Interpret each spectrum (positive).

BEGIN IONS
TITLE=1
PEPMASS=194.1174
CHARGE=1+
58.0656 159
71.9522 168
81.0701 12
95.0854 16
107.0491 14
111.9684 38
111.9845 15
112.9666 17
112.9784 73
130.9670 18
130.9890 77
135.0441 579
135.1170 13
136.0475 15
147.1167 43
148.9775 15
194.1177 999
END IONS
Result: C11H16NO2+; most likely C11H16NO2 as [M]+. No structure assigned. Estimated probability 0.80. RT 330 s.
Annotated peaks: 194.1177 C11H16NO2+ precursor; 135.0441 C8H7O2+ loss of C3H9N; 58.0656 C3H8N+ loss of C8H8O2
Candidates for C11H16NO2 [M]+, with the chance of each: (4-carboxyphenyl)methyl-trimethylazanium, C[N+](C)(C)Cc1ccc(C(=O)O)cc1, p=0.48; (3-carboxyphenyl)methyl-trimethylazanium, C[N+](C)(C)Cc1cccc(C(=O)O)c1, p=0.03; something else, p=0.49

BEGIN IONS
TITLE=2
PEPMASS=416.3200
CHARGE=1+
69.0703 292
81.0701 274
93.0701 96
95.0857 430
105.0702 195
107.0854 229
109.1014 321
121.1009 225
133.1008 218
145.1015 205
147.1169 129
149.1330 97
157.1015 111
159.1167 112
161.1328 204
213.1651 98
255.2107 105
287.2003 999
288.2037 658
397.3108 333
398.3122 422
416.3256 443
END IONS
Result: Low-mass fragments fit 161.1328 C12H17+, 159.1167 C12H15+, 157.1015 C12H13+, 149.1330 C11H17+, 147.1169 C11H15+, 145.1015 C11H13+, 133.1008 C10H13+, 121.1009 C9H13+, 109.1014 C8H13+, 107.0854 C8H11+, 105.0702 C8H9+, 95.0857 C7H11+, 93.0701 C7H9+, 81.0701 C6H9+, 69.0703 C5H9+. No formula scored well. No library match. RT 329 s.

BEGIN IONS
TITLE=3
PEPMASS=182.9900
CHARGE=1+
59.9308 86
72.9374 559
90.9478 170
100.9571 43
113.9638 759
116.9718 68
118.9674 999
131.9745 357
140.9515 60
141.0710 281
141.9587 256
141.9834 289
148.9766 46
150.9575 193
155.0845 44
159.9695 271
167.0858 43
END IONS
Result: Likely inorganic or metal-containing ion. Estimated probability 0.80. RT 334 s.

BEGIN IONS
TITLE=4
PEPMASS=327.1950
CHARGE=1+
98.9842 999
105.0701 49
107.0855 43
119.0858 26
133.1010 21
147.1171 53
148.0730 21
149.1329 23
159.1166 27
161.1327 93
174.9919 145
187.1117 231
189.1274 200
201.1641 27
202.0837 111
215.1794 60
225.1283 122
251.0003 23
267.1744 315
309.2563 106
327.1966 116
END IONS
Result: Composition C21H27O3+; not identified further. Some main peaks are unassigned, so the spectrum may be mixed. RT 316 s.

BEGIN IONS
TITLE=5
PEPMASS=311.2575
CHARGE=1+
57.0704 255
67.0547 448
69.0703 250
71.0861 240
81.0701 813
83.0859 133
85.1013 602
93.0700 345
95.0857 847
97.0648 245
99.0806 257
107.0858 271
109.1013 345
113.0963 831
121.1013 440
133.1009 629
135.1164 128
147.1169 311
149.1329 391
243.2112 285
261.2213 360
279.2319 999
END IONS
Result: A weak lead: FA 18:2;O methyl ester, C19H34O3, [M+H]+. Estimated probability 0.58. RT 319 s.
Annotated peaks: 279.2319 C18H31O2+ loss of CH4O; 261.2213 C18H29O+ loss of CH6O2; 243.2112 C18H27+ loss of CH8O3; 149.1329 C11H17+ loss of C8H18O3; 147.1169 C11H15+ loss of C8H20O3; 135.1164 C10H15+ loss of C9H20O3; 133.1009 C10H13+ loss of C9H22O3; 121.1013 C9H13+ loss of C10H22O3; 113.0963 C7H13O+ loss of C12H22O2; 109.1013 C8H13+; 107.0858 C8H11+; 99.0806 C6H11O+; 97.0648 C6H9O+; 95.0857 C7H11+; 93.0700 C7H9+; 85.1013 C6H13+; 83.0859 C6H11+; 81.0701 C6H9+; 71.0861 C5H11+; 69.0703 C5H9+; 67.0547 C5H7+; 57.0704 C4H9+

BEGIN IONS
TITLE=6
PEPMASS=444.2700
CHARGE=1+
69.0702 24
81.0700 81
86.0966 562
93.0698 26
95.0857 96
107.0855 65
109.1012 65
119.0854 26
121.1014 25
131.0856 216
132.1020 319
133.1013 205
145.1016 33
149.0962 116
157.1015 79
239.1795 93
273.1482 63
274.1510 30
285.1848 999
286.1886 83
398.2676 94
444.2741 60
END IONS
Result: Ranked ion formulas (unconfirmed): C21H38N3O7+ 0.82. Top candidate: [M+H]+ of C21H37N3O7. If C21H38N3O7+: fragment formulas: 285.1848 C19H25O2+, 239.1795 C18H23+, 157.1015 C12H13+, 149.0962 C10H13O+, 133.1013 C10H13+, 132.1020 C6H14NO2+, 131.0856 C10H11+, 109.1012 C8H13+, 107.0855 C8H11+, 95.0857 C7H11+, 86.0966 C5H12N+, 81.0700 C6H9+. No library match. RT 325 s.

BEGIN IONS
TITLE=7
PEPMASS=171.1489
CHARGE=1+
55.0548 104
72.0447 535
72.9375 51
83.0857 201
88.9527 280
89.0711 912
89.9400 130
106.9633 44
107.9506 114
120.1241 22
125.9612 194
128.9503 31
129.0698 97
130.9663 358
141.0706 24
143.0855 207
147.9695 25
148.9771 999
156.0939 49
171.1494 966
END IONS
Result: Best ion formula, uncertain: C9H19N2O+. RT 329 s.

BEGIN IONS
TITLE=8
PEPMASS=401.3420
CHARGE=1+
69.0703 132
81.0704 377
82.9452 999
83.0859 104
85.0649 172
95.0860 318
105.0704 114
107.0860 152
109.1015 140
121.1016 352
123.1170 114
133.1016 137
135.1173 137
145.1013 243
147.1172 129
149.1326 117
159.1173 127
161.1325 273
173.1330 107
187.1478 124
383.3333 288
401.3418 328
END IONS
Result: Composition C27H45O2+; not identified further. Estimated probability 1.00. RT 336 s.
Annotated peaks: 401.3418 C27H45O2+ precursor; 187.1478 C14H19+; 173.1330 C13H17+; 161.1325 C12H17+; 159.1173 C12H15+; 149.1326 C11H17+; 147.1172 C11H15+; 145.1013 C11H13+; 135.1173 C10H15+; 133.1016 C10H13+; 123.1170 C9H15+; 121.1016 C9H13+; 109.1015 C8H13+; 107.0860 C8H11+; 105.0704 C8H9+; 95.0860 C7H11+; 85.0649 C5H9O+; 83.0859 C6H11+; 81.0704 C6H9+; 69.0703 C5H9+
Candidates for C27H44O2 [M+H]+, with the chance of each: Calcidiol, C=C1CCC(O)CC1=CC=C1CCCC2(C)C1CCC2C(C)CCCC(C)(C)O, p=0.28; cholesta-5,7-dien-3beta,25-diol, CC(CCCC(C)(C)O)C1CCC2C3=CC=C4CC(O)CCC4(C)C3CCC21C, p=0.12; cholesta-5,7-dien-3beta,24S-diol, CC(C)C(O)CCC(C)C1CCC2C3=CC=C4CC(O)CCC4(C)C3CCC21C, p=0.12; 25-epoxycholesterol, CC(CCC1OC1(C)C)C1CCC2C3CC=C4CC(O)CCC4(C)C3CCC12C, p=0.08; CC(=O)CCC(C)C1CCC2C3C(C)CC4CC(=O)CCC4(C)C3CC(C)C12C, p=0.08; something else, p=0.32

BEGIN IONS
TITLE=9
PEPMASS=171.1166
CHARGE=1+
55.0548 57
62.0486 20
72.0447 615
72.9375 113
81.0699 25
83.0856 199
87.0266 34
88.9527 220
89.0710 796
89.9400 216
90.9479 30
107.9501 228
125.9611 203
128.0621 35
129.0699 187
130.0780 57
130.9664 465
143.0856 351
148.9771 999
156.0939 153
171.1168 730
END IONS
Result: Composition C13H15+; not identified further. This scan alone may not settle the call. Some main peaks are unassigned, so the spectrum may be mixed. RT 318 s.

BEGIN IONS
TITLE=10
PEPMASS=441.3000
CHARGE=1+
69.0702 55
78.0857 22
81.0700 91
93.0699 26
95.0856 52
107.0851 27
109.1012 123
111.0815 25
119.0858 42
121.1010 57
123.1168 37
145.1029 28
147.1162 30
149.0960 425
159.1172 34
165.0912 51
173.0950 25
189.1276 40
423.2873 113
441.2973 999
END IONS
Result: Tentatively Maxacalcitol, C=C1C(=CC=C2CCCC3(C)C2CCC3C(C)OCCC(C)(C)O)CC(O)CC1O (C26H42O4, [M+Na]+). Estimated probability 0.56. RT 326 s.
Annotated peaks: 441.2973 C26H42NaO4+ precursor; 423.2873 C26H40NaO3+ loss of H2O; 189.1276 C13H17O+; 165.0912 C10H13O2+; 159.1172 C12H15+; 149.0960 C10H13O+; 147.1162 C11H15+; 123.1168 C9H15+; 121.1010 C9H13+; 119.0858 C9H11+; 111.0815 C7H11O+; 109.1012 C8H13+; 107.0851 C8H11+; 95.0856 C7H11+; 93.0699 C7H9+; 81.0700 C6H9+; 69.0702 C5H9+
Candidates for C26H42O4 [M+Na]+, with the chance of each: Maxacalcitol, C=C1C(=CC=C2CCCC3(C)C2CCC3C(C)OCCC(C)(C)O)CC(O)CC1O, p=0.56; CCC1C(=O)C2C3CCC(C(C)CCC(=O)O)C3(C)CCC2C2(C)CCC(O)CC12, p=0.09; C=C1C(=CC=C2CCCC3(C)C2CCC3C(C)COCC(C)(C)O)CC(O)CC1O, p=0.05; CC1OC(O)C2C1C(O)CC1C3(C)CCC4C(C)(C)CCCC4(C)C3CC(=O)C21C, p=0.04; something else, p=0.26

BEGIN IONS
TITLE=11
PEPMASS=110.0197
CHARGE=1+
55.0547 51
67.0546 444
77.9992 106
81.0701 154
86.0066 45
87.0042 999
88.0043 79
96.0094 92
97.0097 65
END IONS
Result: No formula scored well. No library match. RT 325 s.

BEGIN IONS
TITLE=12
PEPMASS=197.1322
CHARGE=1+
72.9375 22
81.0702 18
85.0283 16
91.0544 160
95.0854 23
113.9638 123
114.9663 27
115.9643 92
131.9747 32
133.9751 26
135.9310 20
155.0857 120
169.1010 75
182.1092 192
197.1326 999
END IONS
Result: Best ion formula, uncertain: C15H17+. This scan alone may not settle the call. Estimated probability 0.75. RT 324 s.
Annotated peaks: 197.1326 C15H17+ precursor; 182.1092 C14H14+•; 169.1010 C13H13+ loss of C2H4; 155.0857 C12H11+ loss of C3H6; 95.0854 C7H11+ loss of C8H6; 91.0544 C7H7+ loss of C8H10; 81.0702 C6H9+ loss of C9H8

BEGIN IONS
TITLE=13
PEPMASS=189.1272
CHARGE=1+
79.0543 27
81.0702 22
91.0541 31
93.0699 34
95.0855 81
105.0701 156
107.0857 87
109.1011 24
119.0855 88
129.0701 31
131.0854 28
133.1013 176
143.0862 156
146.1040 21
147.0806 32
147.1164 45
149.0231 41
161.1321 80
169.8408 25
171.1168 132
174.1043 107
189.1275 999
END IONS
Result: Composition C13H17O+; not identified further. This scan alone may not settle the call. Estimated probability 0.97. RT 319 s.
Annotated peaks: 189.1275 C13H17O+ precursor; 174.1043 C12H14O+•; 171.1168 C13H15+ loss of H2O; 161.1321 C12H17+ loss of CO; 147.1164 C11H15+ loss of C2H2O; 147.0806 C10H11O+ loss of C3H6; 143.0862 C11H11+ loss of C2H6O; 133.1013 C10H13+ loss of C3H4O; 131.0854 C10H11+ loss of C3H6O; 129.0701 C10H9+ loss of C3H8O; 119.0855 C9H11+ loss of C4H6O; 109.1011 C8H13+ loss of C5H4O; 107.0857 C8H11+ loss of C5H6O; 105.0701 C8H9+ loss of C5H8O; 95.0855 C7H11+ loss of C6H6O; 93.0699 C7H9+ loss of C6H8O; 91.0541 C7H7+ loss of C6H10O; 81.0702 C6H9+ loss of C7H8O; 79.0543 C6H7+ loss of C7H10O

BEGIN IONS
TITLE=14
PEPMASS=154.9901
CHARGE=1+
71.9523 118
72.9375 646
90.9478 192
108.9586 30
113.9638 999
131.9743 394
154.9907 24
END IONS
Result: Likely inorganic or metal-containing ion. Estimated probability 0.80. RT 335 s.

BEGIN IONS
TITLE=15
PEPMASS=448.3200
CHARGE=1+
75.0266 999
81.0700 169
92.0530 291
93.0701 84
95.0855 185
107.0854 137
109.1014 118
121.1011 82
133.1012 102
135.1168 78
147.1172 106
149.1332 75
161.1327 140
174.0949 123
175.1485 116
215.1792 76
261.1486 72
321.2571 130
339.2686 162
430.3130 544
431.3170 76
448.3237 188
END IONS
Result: Low-mass fragments fit 161.1327 C12H17+, 149.1332 C11H17+, 147.1172 C11H15+, 135.1168 C10H15+, 133.1012 C10H13+, 121.1011 C9H13+, 109.1014 C8H13+, 107.0854 C8H11+, 95.0855 C7H11+, 93.0701 C7H9+, 81.0700 C6H9+. No formula scored well. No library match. RT 317 s.

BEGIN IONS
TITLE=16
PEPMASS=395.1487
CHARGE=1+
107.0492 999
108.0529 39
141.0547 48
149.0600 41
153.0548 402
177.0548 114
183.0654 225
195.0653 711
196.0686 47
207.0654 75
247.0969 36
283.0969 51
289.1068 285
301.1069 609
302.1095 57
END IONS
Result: Tentatively COc1cc(O)c(Cc2ccccc2O)c(O)c1C(=O)CCc1ccc(O)cc1 (C23H22O6, [M+H]+). Estimated probability 0.59. RT 338 s.
Annotated peaks: 301.1069 C17H17O5+ loss of C6H6O; 289.1068 C16H17O5+ loss of C7H6O; 283.0969 C17H15O4+ loss of C6H8O2; 207.0654 C11H11O4+ loss of C12H12O2; 195.0653 C10H11O4+; 183.0654 C9H11O4+; 177.0548 C10H9O3+; 153.0548 C8H9O3+; 149.0600 C9H9O2+; 141.0547 C7H9O3+; 107.0492 C7H7O+
Candidates for C23H22O6 [M+H]+, with the chance of each: COc1cc(O)c(Cc2ccccc2O)c(O)c1C(=O)CCc1ccc(O)cc1, p=0.59; something else, p=0.41

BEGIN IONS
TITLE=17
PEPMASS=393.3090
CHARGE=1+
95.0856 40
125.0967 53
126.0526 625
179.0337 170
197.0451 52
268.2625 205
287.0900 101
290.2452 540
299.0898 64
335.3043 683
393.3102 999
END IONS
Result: Likely Myristamidopropyl betaine, CCCCCCCCCCCCCC(=O)NCCC[N+](C)(C)CC(=O)[O-] or a close isomer (C21H42N2O3, [M+Na]+). Class: Carboxylic acids and derivatives. Estimated probability 0.73. RT 332 s.
Annotated peaks: 393.3102 C21H42N2NaO3+ precursor; 335.3043 C19H40N2NaO+ loss of C2H2O2; 290.2452 C17H33NNaO+ loss of C4H9NO2; 126.0526 C4H9NNaO2+; 125.0967 C8H13O+; 95.0856 C7H11+
Candidates for C21H42N2O3 [M+Na]+, with the chance of each: Myristamidopropyl betaine, CCCCCCCCCCCCCC(=O)NCCC[N+](C)(C)CC(=O)[O-], p=0.73; something else, p=0.27

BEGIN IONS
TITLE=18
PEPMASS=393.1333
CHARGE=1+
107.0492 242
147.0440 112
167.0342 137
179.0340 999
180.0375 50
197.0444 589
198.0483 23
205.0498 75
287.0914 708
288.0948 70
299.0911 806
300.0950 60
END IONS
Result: Tentatively methylphelligrin A, COc1cc2c(c(O)c1Cc1ccccc1O)C(=O)CC(c1ccc(O)cc1)O2 or a related isomer (C23H20O6, [M+H]+). Estimated probability 0.52. RT 335 s.
Annotated peaks: 299.0911 C17H15O5+ loss of C6H6O; 287.0914 C16H15O5+ loss of C7H6O; 205.0498 C11H9O4+ loss of C12H12O2; 197.0444 C9H9O5+ loss of C14H12O; 179.0340 C9H7O4+; 167.0342 C8H7O4+; 147.0440 C9H7O2+; 107.0492 C7H7O+
Candidates for C23H20O6 [M+H]+, with the chance of each: COc1cc(O)c(Cc2ccccc2O)c(O)c1C(=O)C=Cc1ccc(O)cc1, p=0.17; methylphelligrin A, COc1cc2c(c(O)c1Cc1ccccc1O)C(=O)CC(c1ccc(O)cc1)O2, p=0.14; Methylphelligrin B, COc1cc(O)c2c(c1Cc1ccccc1O)OC(c1ccc(O)cc1)CC2=O, p=0.11; COc1cc(O)c(Cc2ccccc2O)c2c1C(=O)CC(c1ccc(O)cc1)O2 (in silico), p=0.10; something else, p=0.48

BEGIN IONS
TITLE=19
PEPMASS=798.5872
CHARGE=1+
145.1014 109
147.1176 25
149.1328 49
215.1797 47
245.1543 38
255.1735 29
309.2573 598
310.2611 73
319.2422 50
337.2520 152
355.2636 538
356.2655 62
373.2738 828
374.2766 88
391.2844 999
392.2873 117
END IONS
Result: Likely 12-Ketolithocholic acid, CC(CCC(=O)O)C1CCC2C3CCC4CC(O)CCC4(C)C3CC(=O)C12C or a close isomer (C24H38O4, [2M+NH4]+). Class: Steroids and steroid derivatives. This ion alone may not settle the call. Estimated probability 0.77. RT 326 s.
Annotated peaks: 391.2844 C24H39O4+; 373.2738 C24H37O3+; 355.2636 C24H35O2+; 337.2520 C24H33O+; 319.2422 C24H31+; 309.2573 C23H33+; 215.1797 C16H23+; 149.1328 C11H17+; 145.1014 C11H13+

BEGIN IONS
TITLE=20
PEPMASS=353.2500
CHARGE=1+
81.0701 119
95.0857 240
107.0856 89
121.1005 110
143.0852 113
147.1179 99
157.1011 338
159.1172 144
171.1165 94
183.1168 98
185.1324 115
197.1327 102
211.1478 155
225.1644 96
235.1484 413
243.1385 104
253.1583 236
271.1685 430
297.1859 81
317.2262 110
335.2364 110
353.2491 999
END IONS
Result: Low-mass fragments fit 143.0852 C11H11+, 107.0856 C8H11+, 95.0857 C7H11+, 81.0701 C6H9+. No formula scored well. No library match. RT 320 s.

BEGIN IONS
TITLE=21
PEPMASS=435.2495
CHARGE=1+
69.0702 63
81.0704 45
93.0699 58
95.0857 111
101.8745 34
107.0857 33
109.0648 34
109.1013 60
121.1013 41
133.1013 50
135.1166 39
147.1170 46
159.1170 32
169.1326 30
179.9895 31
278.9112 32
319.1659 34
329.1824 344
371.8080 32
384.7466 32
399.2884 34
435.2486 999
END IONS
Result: Low-mass fragments fit 159.1170 C12H15+, 147.1170 C11H15+, 135.1166 C10H15+, 133.1013 C10H13+, 121.1013 C9H13+, 109.1013 C8H13+, 109.0648 C7H9O+, 107.0857 C8H11+, 95.0857 C7H11+, 93.0699 C7H9+, 81.0704 C6H9+, 69.0702 C5H9+. Ranked ion formulas (unconfirmed): C23H35N2O6+ 0.10. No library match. RT 318 s.

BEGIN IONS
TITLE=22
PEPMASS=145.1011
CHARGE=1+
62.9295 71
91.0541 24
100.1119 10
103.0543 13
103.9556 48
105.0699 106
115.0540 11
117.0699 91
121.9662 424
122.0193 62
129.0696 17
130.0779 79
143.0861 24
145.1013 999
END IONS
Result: Composition C11H13+; not identified further. RT 326 s.

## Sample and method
Species: Rattus norvegicus
Acquired on: Q Exactive
Preparation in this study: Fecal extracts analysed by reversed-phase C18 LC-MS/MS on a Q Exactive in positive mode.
This injection: material: feces; treatment: prebiotic diet; setting: normal light-dark cycle
Title: ONR Primary - Rat - fecal
MassIVE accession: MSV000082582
